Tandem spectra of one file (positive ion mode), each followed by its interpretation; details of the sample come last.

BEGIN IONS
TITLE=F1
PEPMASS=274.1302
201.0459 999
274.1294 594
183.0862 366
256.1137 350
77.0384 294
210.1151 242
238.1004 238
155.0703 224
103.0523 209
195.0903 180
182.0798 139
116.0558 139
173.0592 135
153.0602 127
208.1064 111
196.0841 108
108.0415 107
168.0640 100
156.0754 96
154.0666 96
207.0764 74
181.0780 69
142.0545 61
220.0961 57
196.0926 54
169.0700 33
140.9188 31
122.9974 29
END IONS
Mass differences fit CH2O2 + H2O to 210.1151, C6H6 to 196.0841. Low-mass fragments fit 77.0384 C6H5+. RT 5.9 min.

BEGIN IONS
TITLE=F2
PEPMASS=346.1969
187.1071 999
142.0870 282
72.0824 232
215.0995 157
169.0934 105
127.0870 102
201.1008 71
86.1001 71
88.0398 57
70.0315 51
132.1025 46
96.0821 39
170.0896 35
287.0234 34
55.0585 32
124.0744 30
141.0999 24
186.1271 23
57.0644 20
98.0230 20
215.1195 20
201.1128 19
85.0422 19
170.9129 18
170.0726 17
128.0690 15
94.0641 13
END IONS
Best ion formula, uncertain: C15H28N3O6+. This spectrum alone may not be enough to confirm it. RT 6.0 min.
Fragment ions: 88.0398 C3H6NO2+ | 127.0870 C6H11N2O+ | 132.1025 C6H14NO2+ | 142.0870 C7H12NO2+ | 187.1071 C8H15N2O3+

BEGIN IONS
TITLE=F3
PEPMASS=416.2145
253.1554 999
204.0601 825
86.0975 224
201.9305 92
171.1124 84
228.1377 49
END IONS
[M+Na]+ of C20H31N3O5; a weak lead is Leu-Val-Tyr, CC(C)CC(N)C(=O)NC(C(=O)NC(Cc1ccc(O)cc1)C(=O)O)C(C)C or something close to it. Likely class: Polypeptides. Another ion of the same compound would help confirm this. RT 6.1 min.
Fragment ions: 86.0975 C5H12N+ | 171.1124 C8H15N2O2+ | 204.0601 C4H11N3NaO5+ | 228.1377 C15H18NO+

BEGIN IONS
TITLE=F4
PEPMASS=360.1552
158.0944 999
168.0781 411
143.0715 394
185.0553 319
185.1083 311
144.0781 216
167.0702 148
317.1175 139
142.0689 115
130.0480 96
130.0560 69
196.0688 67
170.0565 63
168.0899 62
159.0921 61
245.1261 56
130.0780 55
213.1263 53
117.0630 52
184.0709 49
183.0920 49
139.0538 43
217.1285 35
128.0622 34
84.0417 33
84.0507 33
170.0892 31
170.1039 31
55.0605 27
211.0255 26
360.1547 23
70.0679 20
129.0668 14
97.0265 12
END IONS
C18H22N3O5+; most likely C18H21N3O5 as [M+H]+. No structure assigned. A better scan would help confirm this. RT 6.0 min.
Fragment ions: 139.0538 C11H7+ | 143.0715 C7H11O3+ | 159.0921 C10H11N2+ | 167.0702 C9H11O3+ | 168.0781 C9H12O3+• | 170.0565 C6H8N3O3+ | 183.0920 C12H11N2+ | 185.0553 C7H9N2O4+ | 185.1083 C12H13N2+ | 360.1547 C18H22N3O5+ precursor

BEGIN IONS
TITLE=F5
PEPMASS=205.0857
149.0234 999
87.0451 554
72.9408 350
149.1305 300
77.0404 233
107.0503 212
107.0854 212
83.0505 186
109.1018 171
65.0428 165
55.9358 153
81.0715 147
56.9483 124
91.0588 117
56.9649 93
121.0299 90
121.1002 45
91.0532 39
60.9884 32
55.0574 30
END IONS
C12H13O3+; most likely C12H12O3 as [M+H]+. No structure assigned. RT 6.0 min.
Fragment ions: 87.0451 C4H7O2+ | 107.0503 C7H7O+ (C5H6O2 lost) | 107.0854 C8H11+ (C4H2O3 lost) | 149.0234 C8H5O3+ (C4H8 lost)

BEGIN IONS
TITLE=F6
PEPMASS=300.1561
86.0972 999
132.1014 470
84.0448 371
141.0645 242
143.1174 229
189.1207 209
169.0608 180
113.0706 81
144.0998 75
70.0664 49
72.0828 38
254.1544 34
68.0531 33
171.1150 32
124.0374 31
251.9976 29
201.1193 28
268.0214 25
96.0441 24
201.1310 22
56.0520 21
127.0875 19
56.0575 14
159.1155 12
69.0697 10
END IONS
C13H22N3O5+; most likely C13H21N3O5 as [M+H]+. No structure assigned. Likely class: Carboxylic acids and derivatives. RT 6.0 min.
Fragment ions: 84.0448 C4H6NO+ | 86.0972 C5H12N+ | 113.0706 C5H9N2O+ | 132.1014 C6H14NO2+ | 143.1174 C7H15N2O+ | 169.0608 C7H9N2O3+
Possible structures for C13H21N3O5 [M+H]+ (probability): CC(C)CC(NC(=O)CNC(=O)C1CCC(=O)N1)C(=O)O (in silico) (15%) | other (85%)

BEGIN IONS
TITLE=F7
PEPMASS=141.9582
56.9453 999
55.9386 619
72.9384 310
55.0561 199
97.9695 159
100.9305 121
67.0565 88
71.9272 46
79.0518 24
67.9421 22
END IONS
Likely inorganic or metal-containing ion. RT 6.0 min.

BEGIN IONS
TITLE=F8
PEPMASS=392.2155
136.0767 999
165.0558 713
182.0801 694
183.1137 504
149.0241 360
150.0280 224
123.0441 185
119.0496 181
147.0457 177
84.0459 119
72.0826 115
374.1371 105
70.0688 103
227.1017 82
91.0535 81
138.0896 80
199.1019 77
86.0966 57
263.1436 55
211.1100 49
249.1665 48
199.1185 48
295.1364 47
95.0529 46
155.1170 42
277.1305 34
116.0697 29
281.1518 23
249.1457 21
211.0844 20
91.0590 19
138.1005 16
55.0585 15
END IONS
Low-mass fragments fit 136.0767 C8H10NO+, 91.0535 C7H7+, 86.0966 C5H12N+. Commonly read as 136.0767 (tyrosine immonium), though other structures fit. RT 6.0 min.

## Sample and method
Source given for the study: vinegar
Instrument: Agilent 5977B,  TripleTOF5600
Sample metadata: material: commercial vinegar
Dataset: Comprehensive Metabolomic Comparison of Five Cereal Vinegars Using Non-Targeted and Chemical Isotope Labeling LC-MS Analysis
Keywords: GC-MS, LC-MS
